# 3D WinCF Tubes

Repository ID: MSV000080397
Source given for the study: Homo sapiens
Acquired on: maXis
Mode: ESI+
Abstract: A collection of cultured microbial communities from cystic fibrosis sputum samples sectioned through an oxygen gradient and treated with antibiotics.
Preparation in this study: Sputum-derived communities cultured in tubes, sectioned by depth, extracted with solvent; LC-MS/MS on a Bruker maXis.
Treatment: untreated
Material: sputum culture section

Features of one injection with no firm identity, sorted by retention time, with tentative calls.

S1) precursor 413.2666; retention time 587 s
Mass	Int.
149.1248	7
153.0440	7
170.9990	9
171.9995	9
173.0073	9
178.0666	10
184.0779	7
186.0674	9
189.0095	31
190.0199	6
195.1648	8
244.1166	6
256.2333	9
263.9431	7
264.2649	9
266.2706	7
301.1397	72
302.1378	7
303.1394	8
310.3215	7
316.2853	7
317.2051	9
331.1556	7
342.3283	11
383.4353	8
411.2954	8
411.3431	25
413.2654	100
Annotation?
[M+Na]+ of C24H38O4; a weak lead is Dioctyl Phthalate, CCCCCCCCOC(=O)c1ccccc1C(=O)OCCCCCCCC or something close to it.

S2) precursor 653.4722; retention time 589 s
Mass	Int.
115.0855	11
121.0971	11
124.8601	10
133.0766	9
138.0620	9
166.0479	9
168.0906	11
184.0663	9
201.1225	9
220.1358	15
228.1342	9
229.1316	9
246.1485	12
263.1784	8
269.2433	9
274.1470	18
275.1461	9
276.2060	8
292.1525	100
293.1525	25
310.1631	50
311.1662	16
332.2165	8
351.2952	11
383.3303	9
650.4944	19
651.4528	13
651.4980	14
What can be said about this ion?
Ion formula probably C36H65N2O8+. A better scan would help confirm this.
Assigned peaks: 115.0855 C5H11N2O+; 121.0971 C4H13N2O2+; 133.0766 C8H9N2+; 166.0479 C8H8NO3+; 201.1225 C9H17N2O3+; 229.1316 C14H17N2O+; 246.1485 C15H20NO2+; 263.1784 C20H23+; 275.1461 C13H23O6+; 292.1525 C16H22NO4+; 293.1525 C20H21O2+; 310.1631 C16H24NO5+; 383.3303 C27H43O+

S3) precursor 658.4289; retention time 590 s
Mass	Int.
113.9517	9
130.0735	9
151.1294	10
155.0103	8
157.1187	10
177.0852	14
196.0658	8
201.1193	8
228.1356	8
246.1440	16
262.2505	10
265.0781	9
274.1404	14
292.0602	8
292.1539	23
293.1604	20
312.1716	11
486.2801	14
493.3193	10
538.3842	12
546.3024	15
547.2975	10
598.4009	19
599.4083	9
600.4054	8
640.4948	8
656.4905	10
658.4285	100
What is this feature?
Ion formula probably C36H61NNaO8+. Another ion of the same compound would help confirm this.
Assigned peaks: 246.1440 C13H21NNaO2+; 274.1404 C14H21NNaO3+; 292.1539 C16H22NO4+; 293.1604 C13H25O7+; 486.2801 C26H41NNaO6+ (C10H20O2 lost); 546.3024 C28H45NNaO8+ (C8H16 lost); 598.4009 C34H57NNaO6+ (C2H4O2 lost); 658.4285 C36H61NNaO8+ (precursor)

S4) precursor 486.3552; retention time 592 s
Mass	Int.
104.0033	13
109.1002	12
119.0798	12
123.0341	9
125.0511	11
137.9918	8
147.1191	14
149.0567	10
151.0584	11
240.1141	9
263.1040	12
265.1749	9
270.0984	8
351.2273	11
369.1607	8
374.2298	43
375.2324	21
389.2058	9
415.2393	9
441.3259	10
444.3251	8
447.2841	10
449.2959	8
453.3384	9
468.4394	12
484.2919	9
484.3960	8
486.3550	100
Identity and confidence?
Ion formula probably C28H49NNaO4+. Another ion of the same compound would help confirm this.

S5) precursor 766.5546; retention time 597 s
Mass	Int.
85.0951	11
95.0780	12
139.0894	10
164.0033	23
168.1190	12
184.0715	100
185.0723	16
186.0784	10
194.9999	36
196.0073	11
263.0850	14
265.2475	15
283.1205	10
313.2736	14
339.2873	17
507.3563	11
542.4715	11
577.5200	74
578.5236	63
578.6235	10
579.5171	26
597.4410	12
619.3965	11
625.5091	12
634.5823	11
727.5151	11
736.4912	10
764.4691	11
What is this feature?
Ion formula probably C40H81NO10P+. A better scan would help confirm this.
Assigned peaks: 313.2736 C19H37O3+; 339.2873 C21H39O3+; 577.5200 C37H69O4+ (C3H12NO6P lost); 578.5236 C33H73NO4P+ (C7H8O6 lost); 625.5091 C34H74O7P+ (C6H7NO3 lost); 634.5823 C37H81NO4P+ (C3O6 lost)

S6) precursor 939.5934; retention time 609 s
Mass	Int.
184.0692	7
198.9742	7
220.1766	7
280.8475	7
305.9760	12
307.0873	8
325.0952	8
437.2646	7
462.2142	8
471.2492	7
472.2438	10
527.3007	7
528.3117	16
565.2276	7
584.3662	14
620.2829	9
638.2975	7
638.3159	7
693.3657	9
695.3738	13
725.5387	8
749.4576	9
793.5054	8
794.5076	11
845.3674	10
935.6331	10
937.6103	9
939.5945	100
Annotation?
Ion formula probably C56H84NaO10+. Another ion of the same compound would help confirm this.
Assigned peaks: 693.3657 C40H53O10+; 725.5387 C45H73O7+; 793.5054 C49H70NaO7+ (C7H14O3 lost); 939.5945 C56H84NaO10+ (precursor)

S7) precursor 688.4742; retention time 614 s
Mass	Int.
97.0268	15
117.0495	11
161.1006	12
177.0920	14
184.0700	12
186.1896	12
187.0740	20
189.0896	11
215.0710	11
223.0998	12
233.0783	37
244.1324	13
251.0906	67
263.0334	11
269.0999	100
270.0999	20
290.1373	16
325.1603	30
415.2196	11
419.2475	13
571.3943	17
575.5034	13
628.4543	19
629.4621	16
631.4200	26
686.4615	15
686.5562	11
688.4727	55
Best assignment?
Precursor loses C2H4O2 to 628.4543. No formula scored well. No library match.

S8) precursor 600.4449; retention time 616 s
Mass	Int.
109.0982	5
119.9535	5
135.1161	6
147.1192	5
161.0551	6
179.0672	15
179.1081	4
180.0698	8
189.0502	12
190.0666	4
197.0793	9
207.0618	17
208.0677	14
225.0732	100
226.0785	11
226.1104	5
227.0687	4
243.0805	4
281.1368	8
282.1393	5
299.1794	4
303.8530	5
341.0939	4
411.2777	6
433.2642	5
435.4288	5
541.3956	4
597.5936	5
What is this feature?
Ion C33H62NO8+, likely [M+NH4]+ of C33H58O8; structure open. A better scan would help confirm this.
Assigned peaks: 135.1161 C10H15+; 197.0793 C10H13O4+; 225.0732 C11H13O5+; 227.0687 C14H11O3+; 281.1368 C15H21O5+; 299.1794 C23H23+

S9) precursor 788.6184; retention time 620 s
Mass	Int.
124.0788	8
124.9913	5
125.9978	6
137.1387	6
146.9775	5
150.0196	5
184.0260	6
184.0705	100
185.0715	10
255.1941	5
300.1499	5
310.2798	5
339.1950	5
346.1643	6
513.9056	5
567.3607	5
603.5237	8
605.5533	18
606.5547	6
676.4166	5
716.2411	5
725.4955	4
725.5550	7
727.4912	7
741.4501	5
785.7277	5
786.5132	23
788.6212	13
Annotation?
Ion formula probably C44H87NO8P+.

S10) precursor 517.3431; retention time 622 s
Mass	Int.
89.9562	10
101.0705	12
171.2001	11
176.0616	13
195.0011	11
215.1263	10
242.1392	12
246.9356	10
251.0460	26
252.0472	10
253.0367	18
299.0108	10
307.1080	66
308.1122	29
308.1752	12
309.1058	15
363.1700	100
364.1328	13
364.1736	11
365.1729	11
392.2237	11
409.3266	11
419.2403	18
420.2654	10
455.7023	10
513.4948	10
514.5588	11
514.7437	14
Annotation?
Ion formula C31H50O4P+; adduct and structure open. A better scan would help confirm this.

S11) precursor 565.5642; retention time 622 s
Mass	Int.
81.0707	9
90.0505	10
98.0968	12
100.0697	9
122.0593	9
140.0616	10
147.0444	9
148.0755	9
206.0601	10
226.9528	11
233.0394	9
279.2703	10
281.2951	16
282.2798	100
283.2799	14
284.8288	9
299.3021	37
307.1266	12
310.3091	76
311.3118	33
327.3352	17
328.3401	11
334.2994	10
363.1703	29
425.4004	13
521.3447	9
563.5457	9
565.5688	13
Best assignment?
[M+H]+ of C36H72N2O2; a weak lead is N-[2-(hexadecanoylamino)ethyl]octadecanamide, CCCCCCCCCCCCCCCCCC(=O)NCCNC(=O)CCCCCCCCCCCCCCC or something close to it. A better scan would help confirm this.
Assigned peaks: 81.0707 C6H9+; 98.0968 C6H12N+; 122.0593 C7H8NO+; 281.2951 C18H37N2+; 282.2798 C18H36NO+; 299.3021 C18H39N2O+; 310.3091 C20H40NO+; 327.3352 C20H43N2O+; 565.5688 C36H73N2O2+ (precursor)
Structure candidates for C36H72N2O2 [M+H]+, most likely first: N-[2-(hexadecanoylamino)ethyl]octadecanamide, CCCCCCCCCCCCCCCCCC(=O)NCCNC(=O)CCCCCCCCCCCCCCC, p=0.69; other, p=0.31

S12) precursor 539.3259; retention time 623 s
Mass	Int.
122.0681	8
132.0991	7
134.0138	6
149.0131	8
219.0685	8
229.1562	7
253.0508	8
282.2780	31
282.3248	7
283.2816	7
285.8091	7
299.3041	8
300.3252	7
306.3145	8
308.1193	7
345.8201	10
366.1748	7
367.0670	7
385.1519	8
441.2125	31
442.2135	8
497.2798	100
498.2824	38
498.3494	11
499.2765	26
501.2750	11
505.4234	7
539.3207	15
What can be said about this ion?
Ion formula probably C31H49NaO4P+. Another ion of the same compound would help confirm this.
Assigned peaks: 385.1519 C20H27NaO4P+ (C11H22 lost); 441.2125 C24H35NaO4P+ (C7H14 lost); 497.2798 C28H43NaO4P+ (C3H6 lost); 539.3207 C31H49NaO4P+ (precursor)

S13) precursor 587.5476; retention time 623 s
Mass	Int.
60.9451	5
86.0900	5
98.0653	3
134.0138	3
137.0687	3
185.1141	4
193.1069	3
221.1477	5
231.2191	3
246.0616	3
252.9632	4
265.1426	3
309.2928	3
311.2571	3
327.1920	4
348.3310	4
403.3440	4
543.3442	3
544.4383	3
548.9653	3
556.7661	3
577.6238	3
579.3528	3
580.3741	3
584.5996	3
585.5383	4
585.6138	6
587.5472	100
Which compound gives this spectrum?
Ion formula C36H72N2NaO2+; adduct and structure open. Another ion of the same compound would help confirm this.

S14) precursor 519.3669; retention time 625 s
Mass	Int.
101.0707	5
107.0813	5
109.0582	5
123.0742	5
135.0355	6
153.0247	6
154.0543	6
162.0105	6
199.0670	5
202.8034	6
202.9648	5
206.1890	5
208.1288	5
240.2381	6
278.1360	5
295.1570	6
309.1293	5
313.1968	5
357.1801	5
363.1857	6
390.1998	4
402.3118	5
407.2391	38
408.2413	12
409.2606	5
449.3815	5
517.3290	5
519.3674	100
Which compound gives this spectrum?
Ion formula probably C29H52NaO6+. A better scan would help confirm this.

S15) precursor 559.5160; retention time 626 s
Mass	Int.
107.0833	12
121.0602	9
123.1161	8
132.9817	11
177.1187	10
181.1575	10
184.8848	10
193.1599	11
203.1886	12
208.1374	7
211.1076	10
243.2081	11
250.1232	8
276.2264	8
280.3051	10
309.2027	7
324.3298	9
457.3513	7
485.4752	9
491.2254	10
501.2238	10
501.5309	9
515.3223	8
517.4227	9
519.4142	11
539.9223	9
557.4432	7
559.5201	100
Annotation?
Ion formula probably C34H68N2NaO2+. Another ion of the same compound would help confirm this.

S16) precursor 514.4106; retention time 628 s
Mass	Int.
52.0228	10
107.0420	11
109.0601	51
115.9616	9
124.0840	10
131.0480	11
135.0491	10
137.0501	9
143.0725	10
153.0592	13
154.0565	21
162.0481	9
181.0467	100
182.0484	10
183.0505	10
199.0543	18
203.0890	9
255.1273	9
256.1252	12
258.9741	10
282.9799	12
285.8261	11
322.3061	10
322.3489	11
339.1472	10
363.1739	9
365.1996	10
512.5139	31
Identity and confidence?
Ion formula probably C29H56NO6+. A better scan would help confirm this. Much of the strong signal is not assigned to this ion.

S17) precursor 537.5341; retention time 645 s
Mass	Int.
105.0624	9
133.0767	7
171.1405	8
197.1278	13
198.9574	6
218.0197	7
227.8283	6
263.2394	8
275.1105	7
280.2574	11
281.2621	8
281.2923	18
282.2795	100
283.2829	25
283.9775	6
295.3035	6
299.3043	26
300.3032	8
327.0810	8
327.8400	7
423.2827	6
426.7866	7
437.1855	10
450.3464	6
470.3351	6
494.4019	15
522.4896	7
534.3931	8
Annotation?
Ion formula probably C34H69N2O2+.
Assigned peaks: 281.2923 C18H37N2+; 282.2795 C18H36NO+; 299.3043 C18H39N2O+
Structure candidates for C34H68N2O2 [M+H]+, most likely first: N-[2-(hexadecanoylamino)ethyl]hexadecanamide, CCCCCCCCCCCCCCCC(=O)NCCNC(=O)CCCCCCCCCCCCCCC, p=0.38; other, p=0.62

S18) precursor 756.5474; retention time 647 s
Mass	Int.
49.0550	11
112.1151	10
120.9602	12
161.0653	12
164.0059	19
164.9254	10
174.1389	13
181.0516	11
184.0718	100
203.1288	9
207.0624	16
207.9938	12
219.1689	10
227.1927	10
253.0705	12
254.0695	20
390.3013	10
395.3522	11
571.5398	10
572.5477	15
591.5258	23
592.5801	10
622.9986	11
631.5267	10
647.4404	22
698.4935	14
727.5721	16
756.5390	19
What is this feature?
A weak lead: PC 34:3, C42H78NO8P, [M+H]+. A better scan would help confirm this.
Assigned peaks: 203.1288 C10H19O4+; 390.3013 C24H40NO3+; 395.3522 C25H47O3+; 571.5398 C39H71O2+ (C3H8NO6P lost); 631.5267 C40H71O5+ (C2H8NO3P lost)

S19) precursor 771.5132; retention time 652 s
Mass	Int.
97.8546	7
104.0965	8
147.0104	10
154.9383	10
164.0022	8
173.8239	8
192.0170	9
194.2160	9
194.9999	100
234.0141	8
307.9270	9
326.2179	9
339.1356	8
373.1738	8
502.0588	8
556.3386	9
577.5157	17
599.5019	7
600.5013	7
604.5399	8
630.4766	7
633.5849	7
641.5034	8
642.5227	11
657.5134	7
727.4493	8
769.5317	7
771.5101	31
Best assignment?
Ion C40H77NaO10P+, likely [M+Na]+ of C40H77O10P; structure open.
Assigned peaks: 154.9383 CO7P+; 657.5134 C36H75NaO6P+ (C4H2O4 lost); 727.4493 C37H69NaO10P+ (C3H8 lost); 771.5101 C40H77NaO10P+ (precursor)
